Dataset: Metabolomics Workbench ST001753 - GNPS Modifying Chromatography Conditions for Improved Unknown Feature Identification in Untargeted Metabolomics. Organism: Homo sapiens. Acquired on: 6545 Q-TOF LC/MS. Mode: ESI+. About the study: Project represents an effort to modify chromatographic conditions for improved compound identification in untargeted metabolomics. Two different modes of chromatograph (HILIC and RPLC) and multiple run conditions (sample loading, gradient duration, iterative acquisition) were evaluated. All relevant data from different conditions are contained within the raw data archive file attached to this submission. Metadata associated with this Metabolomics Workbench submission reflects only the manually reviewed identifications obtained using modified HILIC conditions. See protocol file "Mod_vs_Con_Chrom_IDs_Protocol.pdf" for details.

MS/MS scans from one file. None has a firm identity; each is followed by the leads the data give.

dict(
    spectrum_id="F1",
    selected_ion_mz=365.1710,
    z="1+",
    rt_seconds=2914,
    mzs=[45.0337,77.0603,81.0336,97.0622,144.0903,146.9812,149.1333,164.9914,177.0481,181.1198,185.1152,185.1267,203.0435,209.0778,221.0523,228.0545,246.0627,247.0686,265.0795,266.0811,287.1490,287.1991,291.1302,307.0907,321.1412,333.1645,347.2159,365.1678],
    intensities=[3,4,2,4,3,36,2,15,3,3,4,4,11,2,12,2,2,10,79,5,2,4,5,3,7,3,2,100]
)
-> [M+Na]+ of C14H31O7P, probably bis(2-butoxyethyl) 2-hydroxyethyl phosphate, CCCCOCCOP(=O)(OCCO)OCCOCCCC. Likely class: Organic phosphoric acids and derivatives. (p = 0.71).
Peaks: 365.1678 C14H31NaO7P+ precursor | 321.1412 C12H27NaO6P+ | 307.0907 C10H21NaO7P+ | 291.1302 C11H25NaO5P+ | 265.0795 C8H19NaO6P+ | 247.0686 C8H17NaO5P+ | 203.0435 C6H13NaO4P+ | 185.1152 C8H18NaO3+ | 181.1198 C9H18NaO2+ | 164.9914 C2H7NaO5P+ | 146.9812 C2H5NaO4P+ | 97.0622 C4H10NaO+ | 77.0603 C3H9O2+
Possible structures for C14H31O7P [M+Na]+ (probability): bis(2-butoxyethyl) 2-hydroxyethyl phosphate, CCCCOCCOP(=O)(OCCO)OCCOCCCC, p=71% | other, p=29%

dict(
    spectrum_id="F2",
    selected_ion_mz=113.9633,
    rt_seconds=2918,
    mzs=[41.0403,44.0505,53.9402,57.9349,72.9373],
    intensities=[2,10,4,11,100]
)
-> Reads as inorganic or metal-containing ion. (p = 0.80)

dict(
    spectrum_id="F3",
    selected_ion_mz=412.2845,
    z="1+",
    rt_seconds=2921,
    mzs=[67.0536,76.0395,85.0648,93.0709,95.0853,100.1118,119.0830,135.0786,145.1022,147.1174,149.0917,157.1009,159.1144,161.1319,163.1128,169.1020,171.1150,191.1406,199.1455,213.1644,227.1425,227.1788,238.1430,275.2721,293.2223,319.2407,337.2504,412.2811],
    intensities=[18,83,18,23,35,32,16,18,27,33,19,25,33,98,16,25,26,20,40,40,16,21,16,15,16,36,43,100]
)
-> Ion formula probably C26H38NO3+. (p = 0.87).
Peaks: 412.2811 C26H38NO3+ precursor | 337.2504 C24H33O+ | 319.2407 C24H31+ | 275.2721 C20H35+ | 238.1430 C13H20NO3+ | 227.1788 C17H23+ | 227.1425 C16H19O+ | 213.1644 C16H21+ | 169.1020 C13H13+ | 161.1319 C12H17+ | 157.1009 C12H13+ | 147.1174 C11H15+ | 100.1118 C6H14N+ | 95.0853 C7H11+ | 93.0709 C7H9+ | 85.0648 C5H9O+ | 76.0395 C2H6NO2+ | 67.0536 C5H7+

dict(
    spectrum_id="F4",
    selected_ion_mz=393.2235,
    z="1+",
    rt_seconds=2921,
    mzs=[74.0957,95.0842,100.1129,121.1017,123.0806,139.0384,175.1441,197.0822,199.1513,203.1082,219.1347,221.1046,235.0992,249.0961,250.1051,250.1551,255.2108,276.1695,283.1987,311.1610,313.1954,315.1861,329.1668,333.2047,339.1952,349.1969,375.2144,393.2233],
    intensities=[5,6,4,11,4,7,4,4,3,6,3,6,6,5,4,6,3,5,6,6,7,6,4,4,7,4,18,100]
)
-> Precursor loses H2O to 375.2144. Low-mass fragments fit 121.1017 C9H13+, 100.1129 C6H14N+, 74.0957 C4H12N+. Formula: undetermined. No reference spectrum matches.

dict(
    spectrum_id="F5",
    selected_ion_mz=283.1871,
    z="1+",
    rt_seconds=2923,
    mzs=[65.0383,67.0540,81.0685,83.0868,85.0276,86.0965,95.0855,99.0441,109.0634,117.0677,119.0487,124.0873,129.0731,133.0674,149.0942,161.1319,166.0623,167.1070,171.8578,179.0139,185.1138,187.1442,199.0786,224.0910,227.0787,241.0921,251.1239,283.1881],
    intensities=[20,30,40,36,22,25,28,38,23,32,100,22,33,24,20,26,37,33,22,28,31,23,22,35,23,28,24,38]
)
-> Low-mass fragments fit 86.0965 C5H12N+, 67.0540 C5H7+, 65.0383 C5H5+. Possible markers: 86.0965 (leucine or isoleucine immonium). Formula: undetermined. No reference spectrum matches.

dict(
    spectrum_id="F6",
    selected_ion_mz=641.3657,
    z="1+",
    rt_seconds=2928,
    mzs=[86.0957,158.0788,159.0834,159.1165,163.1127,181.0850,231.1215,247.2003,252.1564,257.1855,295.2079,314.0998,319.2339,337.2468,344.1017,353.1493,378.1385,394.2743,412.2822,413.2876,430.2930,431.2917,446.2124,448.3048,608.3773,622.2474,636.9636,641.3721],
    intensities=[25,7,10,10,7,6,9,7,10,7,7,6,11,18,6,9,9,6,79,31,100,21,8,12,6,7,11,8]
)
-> Low-mass fragments fit 163.1127 C11H15O+, 159.1165 C12H15+, 86.0957 C5H12N+. Possible markers: 86.0957 (leucine or isoleucine immonium). Formula: undetermined. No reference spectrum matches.

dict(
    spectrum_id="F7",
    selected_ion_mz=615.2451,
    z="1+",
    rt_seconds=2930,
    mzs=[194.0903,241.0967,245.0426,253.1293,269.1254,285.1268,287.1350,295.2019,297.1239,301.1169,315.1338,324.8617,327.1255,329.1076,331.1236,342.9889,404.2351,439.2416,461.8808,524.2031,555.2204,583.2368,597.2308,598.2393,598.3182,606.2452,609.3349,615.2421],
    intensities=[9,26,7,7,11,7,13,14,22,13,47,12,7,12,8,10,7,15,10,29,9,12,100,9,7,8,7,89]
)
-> Ion formula probably C33H35N4O8+. (p = 0.80).
Peaks: 615.2421 C33H35N4O8+ precursor | 597.2308 C33H33N4O7+ | 555.2204 C31H31N4O6+ | 315.1338 C17H19N2O4+ | 301.1169 C16H17N2O4+ | 297.1239 C17H17N2O3+ | 287.1350 C11H19N4O5+ | 241.0967 C14H13N2O2+
Possible structures for C33H34N4O8 [M+H]+ (probability): COc1cc(-c2ccc(N3CCCN(c4ccc(-c5cc(OC)c(C(=O)O)c(OC)c5)cn4)CC3)nc2)cc(OC)c1C(=O)O, p=32% | other, p=68%

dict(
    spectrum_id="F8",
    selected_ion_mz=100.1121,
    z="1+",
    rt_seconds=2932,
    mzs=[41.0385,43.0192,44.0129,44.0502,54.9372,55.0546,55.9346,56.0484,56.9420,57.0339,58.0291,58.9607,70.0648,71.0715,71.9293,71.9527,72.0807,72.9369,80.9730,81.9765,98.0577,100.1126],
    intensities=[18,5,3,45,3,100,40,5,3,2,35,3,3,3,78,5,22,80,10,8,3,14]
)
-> C6H14N+; most likely C6H13N as [M+H]+. No structure assigned. Much of the strong signal is not assigned to this ion.

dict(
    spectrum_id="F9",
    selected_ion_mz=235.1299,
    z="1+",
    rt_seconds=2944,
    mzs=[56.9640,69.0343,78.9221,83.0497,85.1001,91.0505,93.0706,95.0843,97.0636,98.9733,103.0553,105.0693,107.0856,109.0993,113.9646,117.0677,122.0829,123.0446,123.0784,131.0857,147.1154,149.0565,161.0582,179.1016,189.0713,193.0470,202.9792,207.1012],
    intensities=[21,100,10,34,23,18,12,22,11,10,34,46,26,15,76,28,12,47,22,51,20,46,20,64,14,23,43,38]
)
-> Low-mass fragments fit 107.0856 C8H11+, 93.0706 C7H9+, 85.1001 C6H13+, 83.0497 C5H7O+, 69.0343 C4H5O+. Formula: undetermined. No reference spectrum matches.

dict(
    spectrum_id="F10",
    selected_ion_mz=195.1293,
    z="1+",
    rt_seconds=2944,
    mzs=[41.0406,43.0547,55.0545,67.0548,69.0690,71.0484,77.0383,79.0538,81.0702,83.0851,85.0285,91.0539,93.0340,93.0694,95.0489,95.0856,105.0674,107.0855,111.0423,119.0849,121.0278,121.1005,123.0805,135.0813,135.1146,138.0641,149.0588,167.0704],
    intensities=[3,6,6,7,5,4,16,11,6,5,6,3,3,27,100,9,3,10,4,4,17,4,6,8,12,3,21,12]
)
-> Formula: undetermined. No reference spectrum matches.

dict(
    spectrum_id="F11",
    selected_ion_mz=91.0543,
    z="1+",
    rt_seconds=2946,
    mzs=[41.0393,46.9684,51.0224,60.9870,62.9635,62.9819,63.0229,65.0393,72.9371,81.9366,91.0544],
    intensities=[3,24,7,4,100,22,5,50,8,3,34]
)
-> Ion formula probably C7H7+. The call may need more than this one scan. Much of the strong signal is not assigned to this ion.

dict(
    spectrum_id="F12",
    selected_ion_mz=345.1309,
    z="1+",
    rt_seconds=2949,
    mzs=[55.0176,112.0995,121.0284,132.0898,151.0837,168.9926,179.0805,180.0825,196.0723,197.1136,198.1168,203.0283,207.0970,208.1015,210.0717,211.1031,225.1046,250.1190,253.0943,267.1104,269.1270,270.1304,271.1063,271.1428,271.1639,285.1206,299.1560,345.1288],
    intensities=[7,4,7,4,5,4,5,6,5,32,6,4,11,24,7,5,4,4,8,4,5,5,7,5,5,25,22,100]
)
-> Low-mass fragments fit 55.0176 C3H3O+. Formula: undetermined. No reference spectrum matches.

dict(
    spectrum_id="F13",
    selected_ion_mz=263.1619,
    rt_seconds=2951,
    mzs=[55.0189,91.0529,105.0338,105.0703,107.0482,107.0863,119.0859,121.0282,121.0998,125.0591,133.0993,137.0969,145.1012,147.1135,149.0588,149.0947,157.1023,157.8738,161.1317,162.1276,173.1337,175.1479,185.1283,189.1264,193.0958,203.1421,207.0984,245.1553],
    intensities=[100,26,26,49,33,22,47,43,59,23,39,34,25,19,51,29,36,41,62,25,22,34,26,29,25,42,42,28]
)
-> Precursor loses C4H8 to 207.0984. Low-mass fragments fit 161.1317 C12H17+, 137.0969 C9H13O+, 107.0863 C8H11+, 55.0189 C3H3O+. Formula: undetermined. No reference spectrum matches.

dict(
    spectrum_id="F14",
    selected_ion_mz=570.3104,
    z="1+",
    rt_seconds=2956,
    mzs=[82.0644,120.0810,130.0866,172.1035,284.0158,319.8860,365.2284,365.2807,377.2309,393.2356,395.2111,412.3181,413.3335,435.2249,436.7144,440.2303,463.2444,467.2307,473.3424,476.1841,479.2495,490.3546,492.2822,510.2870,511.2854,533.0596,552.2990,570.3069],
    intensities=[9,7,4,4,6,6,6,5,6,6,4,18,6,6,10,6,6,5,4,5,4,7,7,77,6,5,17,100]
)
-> Precursor loses H2O to 552.2990, C2H4O2 to 510.2870. Low-mass fragments fit 130.0866 C6H12NO2+, 120.0810 C8H10N+. Formula: undetermined. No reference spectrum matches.

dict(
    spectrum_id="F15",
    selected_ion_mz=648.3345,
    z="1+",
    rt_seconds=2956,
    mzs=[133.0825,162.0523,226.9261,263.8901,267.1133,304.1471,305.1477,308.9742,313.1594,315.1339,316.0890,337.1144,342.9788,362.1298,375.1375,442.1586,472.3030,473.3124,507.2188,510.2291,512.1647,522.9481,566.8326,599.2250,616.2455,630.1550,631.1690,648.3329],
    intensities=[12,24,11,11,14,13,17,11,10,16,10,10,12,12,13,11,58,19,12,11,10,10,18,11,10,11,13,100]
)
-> Precursor loses C6H8O6 to 472.3030. Formula: undetermined. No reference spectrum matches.
